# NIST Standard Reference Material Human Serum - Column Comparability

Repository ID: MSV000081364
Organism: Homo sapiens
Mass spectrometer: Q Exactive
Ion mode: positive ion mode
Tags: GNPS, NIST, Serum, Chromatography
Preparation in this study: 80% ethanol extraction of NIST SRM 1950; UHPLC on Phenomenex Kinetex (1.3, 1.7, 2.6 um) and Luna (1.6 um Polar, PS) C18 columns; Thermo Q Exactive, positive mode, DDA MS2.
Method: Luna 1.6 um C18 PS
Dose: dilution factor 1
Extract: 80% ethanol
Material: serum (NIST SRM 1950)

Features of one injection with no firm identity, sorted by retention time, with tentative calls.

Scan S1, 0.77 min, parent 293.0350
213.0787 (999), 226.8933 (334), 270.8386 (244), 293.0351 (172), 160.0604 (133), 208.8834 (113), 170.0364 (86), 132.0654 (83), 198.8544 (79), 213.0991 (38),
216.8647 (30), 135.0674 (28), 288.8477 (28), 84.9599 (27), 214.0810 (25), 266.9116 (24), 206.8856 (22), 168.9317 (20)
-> C10H14ClN2O4S+; most likely C10H13ClN2O4S as [M+H]+. No structure assigned. Likely class: Diazinanes.
Assigned peaks: 132.0654 C5H10NO3+ (loss of C5H4ClNOS); 160.0604 C6H10NO4+ (loss of C4H4ClNS); 170.0364 C8H9ClNO+ (loss of C2H5NO3S); 213.0787 C10H14ClN2O+ (loss of SO3); 293.0351 C10H14ClN2O4S+ precursor
Possible structures for C10H13ClN2O4S [M+H]+ (probability): O=S(=O)(O)Oc1cc(N2CCNCC2)ccc1Cl (in silico): 8%; O=S(=O)(O)Oc1ccc(N2CCNCC2)cc1Cl (in silico): 7%; not listed: 85%

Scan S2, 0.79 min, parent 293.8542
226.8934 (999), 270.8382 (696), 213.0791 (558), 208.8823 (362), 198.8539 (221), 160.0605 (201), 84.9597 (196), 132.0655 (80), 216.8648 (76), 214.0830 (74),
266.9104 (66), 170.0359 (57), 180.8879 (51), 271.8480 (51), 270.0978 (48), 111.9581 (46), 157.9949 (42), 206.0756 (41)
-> Likely inorganic or metal-containing ion.

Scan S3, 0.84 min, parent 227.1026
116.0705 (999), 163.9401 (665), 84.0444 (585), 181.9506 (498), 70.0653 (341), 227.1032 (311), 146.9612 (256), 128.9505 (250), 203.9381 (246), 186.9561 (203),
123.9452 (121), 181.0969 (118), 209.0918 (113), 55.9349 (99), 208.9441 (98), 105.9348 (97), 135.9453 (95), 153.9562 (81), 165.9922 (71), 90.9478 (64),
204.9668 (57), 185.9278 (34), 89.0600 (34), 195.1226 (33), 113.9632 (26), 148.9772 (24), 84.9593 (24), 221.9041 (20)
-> [M+H]+ of C10H14N2O4; a weak lead is PyroGlu-Pro, O=C1CCC(C(=O)N2CCCC2C(=O)O)N1 or something close to it.

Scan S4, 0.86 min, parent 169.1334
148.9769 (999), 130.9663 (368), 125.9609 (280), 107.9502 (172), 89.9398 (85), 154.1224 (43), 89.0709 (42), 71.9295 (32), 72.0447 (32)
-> Ion formula C9H17N2O+; adduct and structure open. This ion alone may not settle the call. Much of the strong signal is not assigned to this ion.

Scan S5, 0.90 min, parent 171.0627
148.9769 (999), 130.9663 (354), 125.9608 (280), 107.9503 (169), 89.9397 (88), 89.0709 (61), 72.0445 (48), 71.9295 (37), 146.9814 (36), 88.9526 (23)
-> Tentative composition C6H12NaO4+. This spectrum alone may not be enough to confirm it. Much of the strong signal is not assigned to this ion.

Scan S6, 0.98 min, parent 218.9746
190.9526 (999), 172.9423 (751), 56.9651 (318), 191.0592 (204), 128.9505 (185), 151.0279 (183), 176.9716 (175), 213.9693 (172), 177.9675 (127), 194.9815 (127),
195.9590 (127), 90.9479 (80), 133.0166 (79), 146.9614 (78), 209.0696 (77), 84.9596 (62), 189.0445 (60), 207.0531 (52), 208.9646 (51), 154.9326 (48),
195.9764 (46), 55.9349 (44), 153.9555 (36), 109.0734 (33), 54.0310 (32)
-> Likely inorganic or metal-containing ion.

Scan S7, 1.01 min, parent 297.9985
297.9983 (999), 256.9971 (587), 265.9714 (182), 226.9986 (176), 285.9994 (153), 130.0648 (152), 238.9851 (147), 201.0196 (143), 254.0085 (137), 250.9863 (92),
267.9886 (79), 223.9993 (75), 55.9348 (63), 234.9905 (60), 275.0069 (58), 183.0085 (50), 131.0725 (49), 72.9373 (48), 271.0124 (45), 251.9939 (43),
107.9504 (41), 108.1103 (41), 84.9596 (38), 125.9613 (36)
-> Likely iron adduct ion: FeC8H10N4O5+.

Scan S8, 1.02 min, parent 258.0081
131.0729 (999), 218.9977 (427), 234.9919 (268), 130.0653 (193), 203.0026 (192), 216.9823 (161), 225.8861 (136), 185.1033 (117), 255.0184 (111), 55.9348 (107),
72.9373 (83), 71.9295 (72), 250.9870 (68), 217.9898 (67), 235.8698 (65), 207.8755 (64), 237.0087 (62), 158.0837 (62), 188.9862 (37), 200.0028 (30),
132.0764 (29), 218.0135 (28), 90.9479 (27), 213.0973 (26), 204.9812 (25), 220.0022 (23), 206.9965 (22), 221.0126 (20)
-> Candidate ion formulas, none certain: C11H10Cl2NO2+ (49% of fragment height). Assuming C11H10Cl2NO2+: fragment formulas: 218.9977 C9H9Cl2O2+, 216.9823 C9H7Cl2O2+, 203.0026 C9H9Cl2O+, 130.0653 C9H8N+.

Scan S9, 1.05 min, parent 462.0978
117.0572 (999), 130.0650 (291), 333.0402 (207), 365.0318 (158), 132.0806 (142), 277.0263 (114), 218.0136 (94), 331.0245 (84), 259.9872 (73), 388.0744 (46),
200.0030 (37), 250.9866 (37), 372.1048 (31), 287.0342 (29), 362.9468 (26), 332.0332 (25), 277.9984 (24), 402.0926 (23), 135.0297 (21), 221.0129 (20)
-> Fragments with one fitting formula: 132.0806 C9H10N+, 130.0650 C9H8N+. Commonly read as 130.0650 (indole methylene), though other structures fit. Candidate ion formulas, none certain: C16H20N3O13+ (92% of fragment height).

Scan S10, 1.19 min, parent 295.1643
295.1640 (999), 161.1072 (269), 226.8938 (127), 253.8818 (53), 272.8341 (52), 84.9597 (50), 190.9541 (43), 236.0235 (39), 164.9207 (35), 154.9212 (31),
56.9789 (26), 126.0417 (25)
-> Tentative composition C15H23N2O4+. A better scan would help confirm this.

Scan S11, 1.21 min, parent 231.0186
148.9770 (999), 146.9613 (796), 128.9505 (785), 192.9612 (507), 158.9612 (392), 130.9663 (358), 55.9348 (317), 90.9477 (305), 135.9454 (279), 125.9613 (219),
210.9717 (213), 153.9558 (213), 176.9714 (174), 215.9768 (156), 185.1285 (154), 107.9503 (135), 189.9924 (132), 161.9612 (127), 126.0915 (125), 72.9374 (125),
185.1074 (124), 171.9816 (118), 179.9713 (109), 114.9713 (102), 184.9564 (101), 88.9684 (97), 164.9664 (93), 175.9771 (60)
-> Likely inorganic or metal-containing ion.

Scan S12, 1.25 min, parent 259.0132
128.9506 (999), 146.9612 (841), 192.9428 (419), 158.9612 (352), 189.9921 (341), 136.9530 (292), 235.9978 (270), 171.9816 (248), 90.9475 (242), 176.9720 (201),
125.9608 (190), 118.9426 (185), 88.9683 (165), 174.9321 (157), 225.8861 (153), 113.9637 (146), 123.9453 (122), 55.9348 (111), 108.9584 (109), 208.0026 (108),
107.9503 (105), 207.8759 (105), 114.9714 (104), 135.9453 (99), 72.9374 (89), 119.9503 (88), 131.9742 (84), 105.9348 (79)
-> Likely inorganic or metal-containing ion.

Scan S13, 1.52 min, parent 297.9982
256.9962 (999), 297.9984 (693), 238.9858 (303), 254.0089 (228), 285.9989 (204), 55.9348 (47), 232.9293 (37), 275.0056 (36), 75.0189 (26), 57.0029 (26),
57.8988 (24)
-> Mass differences fit CO2 to 254.0089. Candidate ion formulas, none certain: C6H10N3O7P2+ (74% of fragment height); C9H9NNaO7S+ (70% of fragment height). The first would be C6H9N3O7P2 as [M+H]+.

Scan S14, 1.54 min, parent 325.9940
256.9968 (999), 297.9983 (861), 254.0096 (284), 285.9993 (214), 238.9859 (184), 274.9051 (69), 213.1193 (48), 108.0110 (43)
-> Mass differences fit CO to 297.9983. Candidate ion formulas, none certain: C10H9NNaO8S+ (88% of fragment height).

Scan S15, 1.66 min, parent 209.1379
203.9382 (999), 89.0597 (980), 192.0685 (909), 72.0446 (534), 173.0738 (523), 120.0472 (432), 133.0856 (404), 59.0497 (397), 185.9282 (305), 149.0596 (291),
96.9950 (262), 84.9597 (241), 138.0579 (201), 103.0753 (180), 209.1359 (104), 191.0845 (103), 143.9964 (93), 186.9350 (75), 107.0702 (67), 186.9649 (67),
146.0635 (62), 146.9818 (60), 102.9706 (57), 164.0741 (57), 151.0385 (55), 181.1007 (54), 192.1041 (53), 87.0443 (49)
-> Ion formula C9H21O5+; adduct and structure open. Much of the strong signal is not assigned to this ion.

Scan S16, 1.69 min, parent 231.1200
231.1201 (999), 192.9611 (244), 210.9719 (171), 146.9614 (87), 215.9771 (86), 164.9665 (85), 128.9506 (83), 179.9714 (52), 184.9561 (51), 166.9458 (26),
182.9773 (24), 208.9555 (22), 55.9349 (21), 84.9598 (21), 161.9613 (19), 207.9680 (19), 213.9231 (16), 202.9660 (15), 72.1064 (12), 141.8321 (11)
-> Ion formula C9H20NaO5+; adduct and structure open. This ion alone may not settle the call.

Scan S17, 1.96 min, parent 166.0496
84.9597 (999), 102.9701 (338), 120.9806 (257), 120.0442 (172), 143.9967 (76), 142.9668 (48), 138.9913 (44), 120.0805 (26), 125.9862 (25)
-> Likely calcium adduct ion: CaC2H12N3O3+.

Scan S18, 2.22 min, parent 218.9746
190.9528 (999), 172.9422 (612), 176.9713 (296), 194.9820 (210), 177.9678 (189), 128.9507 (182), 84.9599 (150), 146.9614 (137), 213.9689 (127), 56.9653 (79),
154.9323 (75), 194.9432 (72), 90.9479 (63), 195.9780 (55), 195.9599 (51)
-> Likely inorganic or metal-containing ion.

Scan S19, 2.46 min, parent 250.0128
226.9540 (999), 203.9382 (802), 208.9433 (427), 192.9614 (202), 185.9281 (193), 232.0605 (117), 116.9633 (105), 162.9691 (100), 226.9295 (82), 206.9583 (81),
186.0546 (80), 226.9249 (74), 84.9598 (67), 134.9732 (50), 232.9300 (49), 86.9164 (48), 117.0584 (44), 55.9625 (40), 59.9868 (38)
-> Likely inorganic or metal-containing ion.
